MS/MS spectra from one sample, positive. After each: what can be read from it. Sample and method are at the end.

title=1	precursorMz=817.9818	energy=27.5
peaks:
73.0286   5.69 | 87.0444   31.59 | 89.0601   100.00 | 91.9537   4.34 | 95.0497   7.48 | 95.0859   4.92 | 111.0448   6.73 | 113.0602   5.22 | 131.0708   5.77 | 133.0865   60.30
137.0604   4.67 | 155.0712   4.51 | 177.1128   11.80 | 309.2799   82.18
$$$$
Low-mass fragments fit 89.0601 C4H9O2+, 87.0444 C4H7O2+, 73.0286 C3H5O2+. Formula: undetermined. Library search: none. The spectrum may be mixed. RT = 3.6 min

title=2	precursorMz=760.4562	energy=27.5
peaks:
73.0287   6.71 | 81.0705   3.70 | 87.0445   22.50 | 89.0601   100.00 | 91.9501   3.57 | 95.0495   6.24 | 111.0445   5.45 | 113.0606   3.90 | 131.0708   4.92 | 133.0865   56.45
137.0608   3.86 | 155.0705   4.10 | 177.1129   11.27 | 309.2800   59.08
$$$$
Low-mass fragments fit 89.0601 C4H9O2+, 87.0445 C4H7O2+, 73.0287 C3H5O2+. Formula: undetermined. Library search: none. The spectrum may be mixed. RT = 3.6 min

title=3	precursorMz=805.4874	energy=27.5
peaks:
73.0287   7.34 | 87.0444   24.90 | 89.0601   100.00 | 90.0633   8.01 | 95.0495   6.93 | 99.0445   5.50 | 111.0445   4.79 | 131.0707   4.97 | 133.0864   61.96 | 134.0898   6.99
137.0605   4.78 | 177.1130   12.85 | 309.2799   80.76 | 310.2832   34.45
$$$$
Low-mass fragments fit 89.0601 C4H9O2+, 87.0444 C4H7O2+, 73.0287 C3H5O2+. Formula: undetermined. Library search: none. The spectrum may be mixed. RT = 3.6 min

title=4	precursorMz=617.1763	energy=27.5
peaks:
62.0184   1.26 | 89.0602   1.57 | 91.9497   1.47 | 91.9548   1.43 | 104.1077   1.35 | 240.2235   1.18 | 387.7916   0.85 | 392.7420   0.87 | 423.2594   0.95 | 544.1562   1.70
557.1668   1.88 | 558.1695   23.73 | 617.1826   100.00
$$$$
Low-mass fragments fit 104.1077 C5H14NO+, 89.0602 C4H9O2+. Formula: undetermined. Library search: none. RT = 3.7 min

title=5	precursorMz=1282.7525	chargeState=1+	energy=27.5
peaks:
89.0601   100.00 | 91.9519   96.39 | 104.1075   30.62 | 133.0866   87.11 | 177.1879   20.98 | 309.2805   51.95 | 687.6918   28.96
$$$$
Low-mass fragments fit 104.1075 C5H14NO+, 89.0601 C4H9O2+. Formula: undetermined. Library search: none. RT = 3.7 min

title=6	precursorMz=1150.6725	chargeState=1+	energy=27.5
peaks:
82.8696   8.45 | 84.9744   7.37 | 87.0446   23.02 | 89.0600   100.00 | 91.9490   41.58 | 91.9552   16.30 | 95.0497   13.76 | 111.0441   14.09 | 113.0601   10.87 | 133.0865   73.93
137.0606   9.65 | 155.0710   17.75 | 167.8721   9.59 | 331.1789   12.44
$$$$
Low-mass fragments fit 89.0600 C4H9O2+, 87.0446 C4H7O2+. Formula: undetermined. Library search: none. RT = 3.7 min

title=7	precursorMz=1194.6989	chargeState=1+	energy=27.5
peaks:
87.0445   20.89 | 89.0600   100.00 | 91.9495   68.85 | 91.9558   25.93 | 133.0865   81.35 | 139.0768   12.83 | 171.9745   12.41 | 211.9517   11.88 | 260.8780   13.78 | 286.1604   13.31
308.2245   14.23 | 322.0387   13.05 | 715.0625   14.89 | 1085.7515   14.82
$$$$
Low-mass fragments fit 139.0768 C8H11O2+, 89.0600 C4H9O2+, 87.0445 C4H7O2+. Formula: undetermined. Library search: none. RT = 3.7 min

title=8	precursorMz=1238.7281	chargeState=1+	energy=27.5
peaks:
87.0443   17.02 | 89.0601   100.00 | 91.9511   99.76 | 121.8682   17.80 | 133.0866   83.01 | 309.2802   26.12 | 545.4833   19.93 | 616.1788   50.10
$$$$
Low-mass fragments fit 89.0601 C4H9O2+, 87.0443 C4H7O2+. Formula: undetermined. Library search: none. RT = 3.7 min

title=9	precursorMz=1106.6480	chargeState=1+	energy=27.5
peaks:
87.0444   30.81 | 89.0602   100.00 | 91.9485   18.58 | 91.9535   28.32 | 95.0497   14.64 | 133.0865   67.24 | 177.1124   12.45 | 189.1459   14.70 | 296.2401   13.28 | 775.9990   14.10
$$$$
Low-mass fragments fit 89.0602 C4H9O2+, 87.0444 C4H7O2+. Formula: undetermined. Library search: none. RT = 3.7 min

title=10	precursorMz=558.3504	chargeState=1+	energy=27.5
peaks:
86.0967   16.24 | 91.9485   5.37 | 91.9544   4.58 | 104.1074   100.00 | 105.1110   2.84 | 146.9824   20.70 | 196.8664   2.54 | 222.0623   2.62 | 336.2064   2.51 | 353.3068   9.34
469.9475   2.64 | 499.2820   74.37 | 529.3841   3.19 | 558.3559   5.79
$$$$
Tentatively the lipid LPC 19:1 (C27H54NO7P, [M+Na]+). (p = 0.94). RT = 3.7 min

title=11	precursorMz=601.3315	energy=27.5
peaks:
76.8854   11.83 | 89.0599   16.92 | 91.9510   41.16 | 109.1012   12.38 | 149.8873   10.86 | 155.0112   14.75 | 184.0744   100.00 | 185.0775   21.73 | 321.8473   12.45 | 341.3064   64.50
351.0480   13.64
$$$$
Low-mass fragments fit 109.1012 C8H13+, 89.0599 C4H9O2+. Formula: undetermined. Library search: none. The spectrum may be mixed. RT = 3.8 min

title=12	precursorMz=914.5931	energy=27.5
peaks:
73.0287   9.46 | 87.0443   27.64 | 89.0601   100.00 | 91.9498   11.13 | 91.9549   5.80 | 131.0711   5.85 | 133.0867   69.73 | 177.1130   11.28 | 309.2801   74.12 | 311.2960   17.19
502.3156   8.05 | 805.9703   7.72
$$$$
Low-mass fragments fit 89.0601 C4H9O2+, 87.0443 C4H7O2+, 73.0287 C3H5O2+. Formula: undetermined. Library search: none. RT = 3.8 min

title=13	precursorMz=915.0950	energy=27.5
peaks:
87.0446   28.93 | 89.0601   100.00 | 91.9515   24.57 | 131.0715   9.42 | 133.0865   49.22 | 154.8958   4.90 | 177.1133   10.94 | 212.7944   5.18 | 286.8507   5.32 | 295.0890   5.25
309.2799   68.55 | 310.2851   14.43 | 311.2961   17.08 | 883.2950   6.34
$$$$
Low-mass fragments fit 131.0715 C6H11O3+, 89.0601 C4H9O2+, 87.0446 C4H7O2+. Formula: undetermined. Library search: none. The spectrum may be mixed. RT = 3.8 min

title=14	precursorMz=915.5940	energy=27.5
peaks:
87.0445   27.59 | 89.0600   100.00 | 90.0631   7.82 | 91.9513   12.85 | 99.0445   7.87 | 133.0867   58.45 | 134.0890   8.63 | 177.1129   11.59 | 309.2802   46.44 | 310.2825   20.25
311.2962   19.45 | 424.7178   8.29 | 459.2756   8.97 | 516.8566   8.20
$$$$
Low-mass fragments fit 89.0600 C4H9O2+, 87.0445 C4H7O2+. Formula: undetermined. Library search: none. The spectrum may be mixed. RT = 3.8 min

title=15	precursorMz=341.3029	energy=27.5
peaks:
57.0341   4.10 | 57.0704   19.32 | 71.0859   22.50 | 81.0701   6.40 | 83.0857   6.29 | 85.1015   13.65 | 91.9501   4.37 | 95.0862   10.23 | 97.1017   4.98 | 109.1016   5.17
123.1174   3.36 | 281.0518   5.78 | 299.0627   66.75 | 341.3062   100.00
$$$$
The ion is C21H41O3+. RT = 3.8 min

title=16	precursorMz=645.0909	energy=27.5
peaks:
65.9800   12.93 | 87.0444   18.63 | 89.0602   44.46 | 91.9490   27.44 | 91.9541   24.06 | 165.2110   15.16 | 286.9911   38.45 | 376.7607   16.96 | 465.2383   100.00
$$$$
Low-mass fragments fit 89.0602 C4H9O2+, 87.0444 C4H7O2+. Formula: undetermined. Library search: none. RT = 3.8 min

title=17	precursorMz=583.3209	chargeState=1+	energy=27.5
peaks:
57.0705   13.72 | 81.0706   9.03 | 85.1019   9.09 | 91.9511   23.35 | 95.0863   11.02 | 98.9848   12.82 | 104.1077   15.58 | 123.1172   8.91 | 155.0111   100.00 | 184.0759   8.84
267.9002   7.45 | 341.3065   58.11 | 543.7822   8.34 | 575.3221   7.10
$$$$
Tentative composition C27H52O11P+. (p = 0.59). RT = 3.9 min

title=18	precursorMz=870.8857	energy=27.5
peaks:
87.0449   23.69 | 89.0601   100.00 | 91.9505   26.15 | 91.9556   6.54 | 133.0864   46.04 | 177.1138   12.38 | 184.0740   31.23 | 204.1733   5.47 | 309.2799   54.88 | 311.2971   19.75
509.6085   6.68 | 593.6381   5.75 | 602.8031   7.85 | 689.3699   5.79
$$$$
Low-mass fragments fit 89.0601 C4H9O2+, 87.0449 C4H7O2+. Formula: undetermined. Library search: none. The spectrum may be mixed. RT = 3.9 min

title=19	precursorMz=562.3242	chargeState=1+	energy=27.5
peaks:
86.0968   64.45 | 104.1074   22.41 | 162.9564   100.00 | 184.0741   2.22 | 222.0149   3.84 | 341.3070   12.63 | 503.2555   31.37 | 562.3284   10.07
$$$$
Losses from the precursor: C3H9N to 503.2555. Likely the lipid LPC 18:0 (C26H54NO7P, [M+K]+). (p = 0.78). RT = 3.9 min

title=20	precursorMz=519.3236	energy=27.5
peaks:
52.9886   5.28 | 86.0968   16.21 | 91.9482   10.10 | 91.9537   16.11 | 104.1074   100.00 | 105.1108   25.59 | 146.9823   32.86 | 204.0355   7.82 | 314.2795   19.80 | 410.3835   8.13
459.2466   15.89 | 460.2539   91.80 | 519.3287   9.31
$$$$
Losses from the precursor: C3H9N to 460.2539. Tentative composition C24H50NNaO7P+. What was isolated is the M+1 isotope of that ion. RT = 3.9 min

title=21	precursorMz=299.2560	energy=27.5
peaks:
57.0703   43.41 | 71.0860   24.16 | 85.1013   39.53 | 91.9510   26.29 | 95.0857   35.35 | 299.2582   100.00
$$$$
Tentative composition C18H35O3+. Possibly formed in the source. (p = 0.81). RT = 3.9 min

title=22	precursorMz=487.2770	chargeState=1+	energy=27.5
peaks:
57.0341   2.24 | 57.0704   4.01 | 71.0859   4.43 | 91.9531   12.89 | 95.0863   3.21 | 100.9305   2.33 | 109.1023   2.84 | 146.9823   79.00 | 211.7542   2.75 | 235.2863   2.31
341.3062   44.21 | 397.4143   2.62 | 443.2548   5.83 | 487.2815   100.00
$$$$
Likely formula C23H45O7P ([M+Na]+, ion C23H45NaO7P+). (p = 0.88). RT = 3.9 min.
Ranked candidates for C23H45O7P [M+Na]+: CCCCCCCCCCCCCCCCCC(=O)OCC(O)COP1(=O)OCCO1 (in silico) 0.19; none of these 0.81

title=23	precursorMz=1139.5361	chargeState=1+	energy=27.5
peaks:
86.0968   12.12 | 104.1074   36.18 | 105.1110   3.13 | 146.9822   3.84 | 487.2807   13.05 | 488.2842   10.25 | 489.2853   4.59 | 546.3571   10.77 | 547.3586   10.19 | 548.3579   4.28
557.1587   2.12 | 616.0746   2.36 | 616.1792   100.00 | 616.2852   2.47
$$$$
Low-mass fragments fit 104.1074 C5H14NO+, 86.0968 C5H12N+. Formula: undetermined. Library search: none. RT = 3.9 min

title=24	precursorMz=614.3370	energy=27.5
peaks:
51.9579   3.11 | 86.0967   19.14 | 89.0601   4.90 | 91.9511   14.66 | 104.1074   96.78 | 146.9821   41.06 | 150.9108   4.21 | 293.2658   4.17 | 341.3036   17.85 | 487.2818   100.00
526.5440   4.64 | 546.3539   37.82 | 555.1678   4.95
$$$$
Low-mass fragments fit 104.1074 C5H14NO+, 86.0967 C5H12N+. Formula: undetermined. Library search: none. RT = 3.9 min

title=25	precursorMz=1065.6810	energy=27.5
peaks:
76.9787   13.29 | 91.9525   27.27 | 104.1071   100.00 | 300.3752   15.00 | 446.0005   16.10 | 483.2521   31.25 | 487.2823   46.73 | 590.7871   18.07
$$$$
Likely the lipid LPC 18:1 (C26H52NO7P, [2M+Na]+). This ion alone may not settle the call. (p = 0.86). RT = 4.0 min

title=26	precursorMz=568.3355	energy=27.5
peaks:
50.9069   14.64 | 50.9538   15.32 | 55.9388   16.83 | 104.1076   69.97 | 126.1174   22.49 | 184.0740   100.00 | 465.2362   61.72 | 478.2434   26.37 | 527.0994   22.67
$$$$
Tentative composition C28H52NNaO7P+. A better scan would help confirm this. (p = 0.75). RT = 4.0 min

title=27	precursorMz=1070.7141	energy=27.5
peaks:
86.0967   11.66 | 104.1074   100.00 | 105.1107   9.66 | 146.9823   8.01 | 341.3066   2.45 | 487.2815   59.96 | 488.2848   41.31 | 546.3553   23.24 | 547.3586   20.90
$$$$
The ion is C52H108N2NaO14P2+. What was isolated is the M+1 isotope of that ion. (p = 0.97). RT = 4.0 min

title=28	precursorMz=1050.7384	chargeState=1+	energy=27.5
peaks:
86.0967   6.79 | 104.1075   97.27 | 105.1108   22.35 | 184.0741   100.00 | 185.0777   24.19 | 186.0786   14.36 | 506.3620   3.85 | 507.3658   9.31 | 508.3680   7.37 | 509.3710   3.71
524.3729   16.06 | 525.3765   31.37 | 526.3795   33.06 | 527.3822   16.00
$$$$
Low-mass fragments fit 104.1075 C5H14NO+, 86.0967 C5H12N+. Formula: undetermined. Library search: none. RT = 4.0 min

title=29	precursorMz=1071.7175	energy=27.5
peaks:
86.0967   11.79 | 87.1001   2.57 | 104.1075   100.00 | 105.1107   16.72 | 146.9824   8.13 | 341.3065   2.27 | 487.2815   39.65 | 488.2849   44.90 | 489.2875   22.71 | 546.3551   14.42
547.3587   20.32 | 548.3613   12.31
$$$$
Low-mass fragments fit 104.1075 C5H14NO+, 86.0967 C5H12N+. Formula: undetermined. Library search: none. RT = 4.0 min

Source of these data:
MS platform: Thermo Q Exactive Orbitrap
Sample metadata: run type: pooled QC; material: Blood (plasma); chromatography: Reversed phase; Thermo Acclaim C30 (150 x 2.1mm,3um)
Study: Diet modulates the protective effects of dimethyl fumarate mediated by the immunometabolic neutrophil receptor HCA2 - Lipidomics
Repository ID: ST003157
